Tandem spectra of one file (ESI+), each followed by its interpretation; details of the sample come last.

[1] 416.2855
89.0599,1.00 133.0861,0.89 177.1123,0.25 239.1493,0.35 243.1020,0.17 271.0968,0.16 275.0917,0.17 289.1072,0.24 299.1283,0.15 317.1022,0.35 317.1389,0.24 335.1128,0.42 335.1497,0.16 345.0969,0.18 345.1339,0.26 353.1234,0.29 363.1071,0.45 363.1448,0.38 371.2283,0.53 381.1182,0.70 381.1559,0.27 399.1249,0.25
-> Composition C18H42NO9+; not identified further. A better scan would help confirm this. Some main peaks are unassigned, so the spectrum may be mixed. Observed at 3.5 min.

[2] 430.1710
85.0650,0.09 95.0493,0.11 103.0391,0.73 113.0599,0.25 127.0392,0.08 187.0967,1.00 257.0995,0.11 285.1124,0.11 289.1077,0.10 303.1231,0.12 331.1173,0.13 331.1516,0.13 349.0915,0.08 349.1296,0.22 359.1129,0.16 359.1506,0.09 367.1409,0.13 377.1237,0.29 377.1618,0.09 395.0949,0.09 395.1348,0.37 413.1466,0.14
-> C19H28NO10+; most likely C19H24O10 as [M+NH4]+. No structure assigned. Confidence 0.89. Observed at 3.5 min.
Annotated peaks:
  395.1348 = C19H23O9+ loss of H2O + NH3
  377.1237 = C19H21O8+ loss of 2 H2O + NH3
  359.1129 = C19H19O7+ loss of H9NO3
  349.1296 = C18H21O7+ loss of CH7NO3
  349.0915 = C17H17O8+ loss of C2H11NO2
  331.1173 = C18H19O6+ loss of CH9NO4
  303.1231 = C17H19O5+ loss of C2H9NO5
  289.1077 = C16H17O5+ loss of C3H11NO5
  285.1124 = C17H17O4+ loss of C2H11NO6
  187.0967 = C9H15O4+
  127.0392 = C6H7O3+
  113.0599 = C6H9O2+
  103.0391 = C4H7O3+
  95.0493 = C6H7O+
  85.0650 = C5H9O+

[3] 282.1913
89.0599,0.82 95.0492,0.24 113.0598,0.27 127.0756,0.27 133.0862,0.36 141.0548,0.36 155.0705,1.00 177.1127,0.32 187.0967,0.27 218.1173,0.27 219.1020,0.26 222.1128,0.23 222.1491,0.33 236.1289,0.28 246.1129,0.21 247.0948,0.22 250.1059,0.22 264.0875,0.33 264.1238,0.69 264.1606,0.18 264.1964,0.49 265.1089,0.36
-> Ion formula probably C12H28NO6+. Observed at 3.5 min.

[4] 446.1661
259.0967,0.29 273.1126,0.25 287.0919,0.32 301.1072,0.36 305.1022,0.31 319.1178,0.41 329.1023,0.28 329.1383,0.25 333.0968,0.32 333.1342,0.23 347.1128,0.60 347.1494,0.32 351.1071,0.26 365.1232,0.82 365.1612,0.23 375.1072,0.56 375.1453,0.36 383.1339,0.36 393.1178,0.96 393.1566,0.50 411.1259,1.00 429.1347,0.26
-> Composition C19H28NO11+; not identified further. Confidence 0.95. Observed at 3.5 min.
Annotated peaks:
  393.1178 = C19H21O9+ loss of 2 H2O + NH3
  383.1339 = C18H23O9+ loss of CH5NO2
  375.1072 = C19H19O8+ loss of H9NO3
  365.1232 = C18H21O8+ loss of CH7NO3
  351.1071 = C17H19O8+ loss of C2H9NO3
  347.1128 = C18H19O7+ loss of CH9NO4
  333.1342 = C18H21O6+ loss of CH7NO5
  333.0968 = C17H17O7+ loss of C2H11NO4
  329.1023 = C18H17O6+ loss of CH11NO5
  319.1178 = C17H19O6+ loss of C2H9NO5
  305.1022 = C16H17O6+ loss of C3H11NO5
  301.1072 = C17H17O5+ loss of C2H11NO6
  287.0919 = C16H15O5+ loss of C3H13NO6
  273.1126 = C16H17O4+ loss of C3H11NO7

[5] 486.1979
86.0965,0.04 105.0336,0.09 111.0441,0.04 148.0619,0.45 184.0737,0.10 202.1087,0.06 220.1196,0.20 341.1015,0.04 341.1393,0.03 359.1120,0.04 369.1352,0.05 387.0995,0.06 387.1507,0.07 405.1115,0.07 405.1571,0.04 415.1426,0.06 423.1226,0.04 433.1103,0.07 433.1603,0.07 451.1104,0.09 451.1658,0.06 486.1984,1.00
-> Fragments with one fitting formula: 148.0619 C6H6N5+, 111.0441 C6H7O2+, 86.0965 C5H12N+. Formula: undetermined. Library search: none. Observed at 3.5 min.

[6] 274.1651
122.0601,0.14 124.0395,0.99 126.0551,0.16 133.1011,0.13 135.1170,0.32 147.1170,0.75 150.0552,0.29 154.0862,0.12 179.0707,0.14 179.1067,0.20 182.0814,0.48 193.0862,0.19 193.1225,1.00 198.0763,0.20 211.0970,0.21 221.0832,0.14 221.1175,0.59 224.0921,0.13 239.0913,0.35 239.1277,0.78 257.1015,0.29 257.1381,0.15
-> Ion formula probably C13H24NO5+. Confidence 0.89. Observed at 3.6 min.
Annotated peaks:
  257.1381 = C13H21O5+ loss of NH3
  239.1277 = C13H19O4+ loss of H2O + NH3
  221.1175 = C13H17O3+ loss of 2 H2O + NH3
  211.0970 = C11H15O4+ loss of C2H9NO
  193.1225 = C12H17O2+ loss of CH7NO3
  193.0862 = C11H13O3+ loss of C2H11NO2
  179.1067 = C11H15O2+ loss of C2H9NO3
  179.0707 = C10H11O3+ loss of C3H13NO2
  154.0862 = C8H12NO2+ loss of C5H12O3
  150.0552 = C8H8NO2+ loss of C5H16O3
  147.1170 = C11H15+ loss of C2H9NO5
  135.1170 = C10H15+ loss of C3H9NO5
  133.1011 = C10H13+ loss of C3H11NO5

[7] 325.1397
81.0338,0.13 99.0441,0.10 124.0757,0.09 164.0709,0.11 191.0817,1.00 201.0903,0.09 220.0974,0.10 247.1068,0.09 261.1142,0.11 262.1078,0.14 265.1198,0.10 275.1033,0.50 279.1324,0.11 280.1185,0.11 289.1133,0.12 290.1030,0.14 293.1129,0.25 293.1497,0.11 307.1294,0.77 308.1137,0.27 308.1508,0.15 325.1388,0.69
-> Likely Quinoxalinedione + 2Methyl +, Cc1cc2[nH]c(=O)c(=O)n(CC(O)C(O)C(O)CO)c2cc1C or a close isomer (C15H20N2O6, [M+H]+). Confidence 0.75. Observed at 3.6 min.
Structure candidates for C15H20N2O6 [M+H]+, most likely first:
  Quinoxalinedione + 2Methyl +, Cc1cc2[nH]c(=O)c(=O)n(CC(O)C(O)C(O)CO)c2cc1C (0.26)
  something else (0.74)
Annotated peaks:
  325.1388 = C15H21N2O6+ (precursor)
  308.1137 = C15H18NO6+ loss of NH3
  307.1294 = C15H19N2O5+ loss of H2O
  293.1129 = C14H17N2O5+ loss of CH4O
  290.1030 = C15H16NO5+ loss of H2O + NH3
  280.1185 = C14H18NO5+ loss of CH3NO
  275.1033 = C14H15N2O4+ loss of CH6O2
  262.1078 = C14H16NO4+ loss of CH5NO2
  220.0974 = C12H14NO3+ loss of C3H7NO3
  201.0903 = C13H13O2+ loss of C2H8N2O4
  191.0817 = C10H11N2O2+ loss of C5H10O4
  164.0709 = C9H10NO2+ loss of C6H11NO4
  124.0757 = C7H10NO+
  99.0441 = C5H7O2+
  81.0338 = C5H5O+

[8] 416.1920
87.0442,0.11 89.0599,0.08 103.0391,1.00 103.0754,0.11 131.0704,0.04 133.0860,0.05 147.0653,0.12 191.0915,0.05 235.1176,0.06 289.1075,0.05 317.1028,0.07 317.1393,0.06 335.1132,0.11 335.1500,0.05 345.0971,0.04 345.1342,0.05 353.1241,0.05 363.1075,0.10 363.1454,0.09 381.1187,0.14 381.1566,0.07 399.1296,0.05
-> Ion formula probably C19H30NO9+. Confidence 0.62. Observed at 3.7 min.
Annotated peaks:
  353.1241 = C17H21O8+ loss of C2H9NO
  345.1342 = C19H21O6+ loss of H9NO3
  335.1500 = C18H23O6+ loss of CH7NO3
  335.1132 = C17H19O7+ loss of C2H11NO2
  317.1393 = C18H21O5+ loss of CH9NO4
  317.1028 = C17H17O6+ loss of C2H13NO3
  289.1075 = C16H17O5+ loss of C3H13NO4
  235.1176 = C10H19O6+ loss of C9H11NO3
  191.0915 = C8H15O5+
  147.0653 = C6H11O4+
  133.0860 = C6H13O3+
  131.0704 = C6H11O3+
  103.0754 = C5H11O2+
  103.0391 = C4H7O3+
  89.0599 = C4H9O2+
  87.0442 = C4H7O2+

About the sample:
Source given for the study: Ocean Environmental Samples
Instrument: Q Exactive
Study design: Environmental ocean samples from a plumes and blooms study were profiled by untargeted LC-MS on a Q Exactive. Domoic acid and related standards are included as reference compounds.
Sample metadata: method: Q Exactive LC-MS
Project: 220420 PlumesBlooms EnvMetabOrbi
Tags: Ocean
Accession: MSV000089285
